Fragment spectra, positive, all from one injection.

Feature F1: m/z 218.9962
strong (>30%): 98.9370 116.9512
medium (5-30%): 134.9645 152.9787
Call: Reads as inorganic or metal-containing ion. Confidence 0.80. Retention time: 0.4 min.

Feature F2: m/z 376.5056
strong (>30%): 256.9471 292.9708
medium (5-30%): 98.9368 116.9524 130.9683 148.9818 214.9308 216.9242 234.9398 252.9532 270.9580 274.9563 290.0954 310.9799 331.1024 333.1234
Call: Reads as inorganic or metal-containing ion. Confidence 0.80. Retention time: 1.1 min.

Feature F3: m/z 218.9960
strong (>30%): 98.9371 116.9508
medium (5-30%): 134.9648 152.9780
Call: Reads as inorganic or metal-containing ion. Confidence 0.80. Retention time: 1.2 min.

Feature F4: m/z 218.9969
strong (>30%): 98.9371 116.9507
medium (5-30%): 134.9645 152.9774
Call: Reads as inorganic or metal-containing ion. Confidence 0.80. Retention time: 2.1 min.

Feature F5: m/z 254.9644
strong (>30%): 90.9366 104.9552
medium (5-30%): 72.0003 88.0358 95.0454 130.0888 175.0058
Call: Reads as inorganic or metal-containing ion. Confidence 0.80. Retention time: 5.8 min.

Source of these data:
MS platform: impact HD
Sample metadata: run type: blank
Data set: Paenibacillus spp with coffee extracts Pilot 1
